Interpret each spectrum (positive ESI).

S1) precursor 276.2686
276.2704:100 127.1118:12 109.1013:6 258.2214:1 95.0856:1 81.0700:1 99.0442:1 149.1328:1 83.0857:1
Ion formula probably C19H34N+. Retention time: 8.0 min.

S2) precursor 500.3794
117.0911:100[C6H13O2+] 175.1330:45[C9H19O3+] 127.0391:40[C6H7O3+] 115.0755:24[C6H11O2+] 145.0497:23[C6H9O4+] 233.1747:20[C12H25O4+] 184.0734:16[C9H12O4+•] 99.0804:7[C6H11O+] 81.0700:7[C6H9+] 483.3555:7
Tentatively PPG (8), CC(O)COC(C)COC(C)COC(C)COC(C)COC(C)COC(C)COC(C)CO or a related isomer (C24H50O9, [M+NH4]+). Likely class: Organooxygen compounds. A better scan would help confirm this. Retention time: 8.0 min.
Chance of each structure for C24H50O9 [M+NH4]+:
PPG (8), CC(O)COC(C)COC(C)COC(C)COC(C)COC(C)COC(C)COC(C)CO 17%
OCCCOCCCOCCCOCCCOCCCOCCCOCCCOCCCO 4%
none of these 79%

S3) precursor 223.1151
163.0577:100[C10H11S+] 223.1148:100[C13H19OS+ precursor] 177.0734:76[C11H13S+] 172.1247:44[C13H16+•] 109.1012:33[C8H13+] 149.0235:31 205.1044:20[C13H17S+] 151.0577:15[C9H11S+] 176.0654:12[C11H12S+•] 163.1117:11[C11H15O+]
C13H19OS+; most likely C13H18OS as [M+H]+. No structure assigned. Retention time: 8.0 min.

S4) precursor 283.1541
125.0962:100[C8H13O+] 223.1330:73[C13H19O3+] 107.0856:52[C8H11+] 181.1224:43[C11H17O2+] 149.0598:29[C9H9O2+] 141.0547:27[C7H9O3+] 205.1224:25[C13H17O2+] 83.0857:19[C6H11+] 85.0286:19[C4H5O2+] 139.0754:15[C8H11O2+]
C15H23O5+; most likely C15H22O5 as [M+H]+. No structure assigned. Retention time: 8.1 min.

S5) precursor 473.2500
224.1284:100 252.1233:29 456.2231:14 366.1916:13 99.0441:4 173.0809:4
Precursor loses NH3 to 456.2231. Formula candidates: C22H37N2O9+ (score 0.71, explains 100%); C23H41N2O4S2+ (score 0.24, explains 100%). If C22H37N2O9+: fragment formulas: 456.2231 C22H34NO9+, 366.1916 C19H28NO6+, 252.1233 C13H18NO4+, 224.1284 C12H18NO3+, 173.0809 C8H13O4+, 99.0441 C5H7O2+. Retention time: 8.1 min.

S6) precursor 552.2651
155.0704:100[C8H11O3+] 87.0442:40[C4H7O2+] 259.1178:29[C12H19O6+] 173.0810:23[C8H13O4+] 191.0915:12[C8H15O5+] 345.1547:12[C16H25O8+] 241.1071:11[C12H17O5+] 277.1283:10[C12H21O7+] 105.0547:7[C4H9O3+] 363.1651:7[C16H27O9+]
Likely CC(O)CC(=O)OC(C)CC(=O)OC(C)CC(=O)OC(C)CC(=O)OC(C)CC(=O)OC(C)CC(=O)O (C24H38O13, [M+NH4]+). Likely class: Carboxylic acids and derivatives. Retention time: 8.2 min.
Chance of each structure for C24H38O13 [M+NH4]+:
CC(O)CC(=O)OC(C)CC(=O)OC(C)CC(=O)OC(C)CC(=O)OC(C)CC(=O)OC(C)CC(=O)O 76%
none of these 24%

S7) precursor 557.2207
557.2201:100[C24H38NaO13+ precursor] 281.0999:39[C12H18NaO6+] 195.0629:28[C8H12NaO4+] 367.1368:24[C16H24NaO8+] 299.1103:20[C12H20NaO7+] 213.0738:12[C8H14NaO5+] 385.1467:12[C16H26NaO9+] 453.1733:10[C20H30NaO10+] 471.1847:8 89.0597:3[C4H9O2+]
Likely CC(O)CC(=O)OC(C)CC(=O)OC(C)CC(=O)OC(C)CC(=O)OC(C)CC(=O)OC(C)CC(=O)O (C24H38O13, [M+Na]+). Likely class: Carboxylic acids and derivatives. Retention time: 8.2 min.
Chance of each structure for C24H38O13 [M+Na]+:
CC(O)CC(=O)OC(C)CC(=O)OC(C)CC(=O)OC(C)CC(=O)OC(C)CC(=O)OC(C)CC(=O)O 77%
none of these 23%

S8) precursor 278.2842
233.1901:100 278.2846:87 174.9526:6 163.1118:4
Ion formula probably C19H36N+. Retention time: 8.2 min.

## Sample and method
Source given for the study: environmental samples
MS platform: Q Exactive
Study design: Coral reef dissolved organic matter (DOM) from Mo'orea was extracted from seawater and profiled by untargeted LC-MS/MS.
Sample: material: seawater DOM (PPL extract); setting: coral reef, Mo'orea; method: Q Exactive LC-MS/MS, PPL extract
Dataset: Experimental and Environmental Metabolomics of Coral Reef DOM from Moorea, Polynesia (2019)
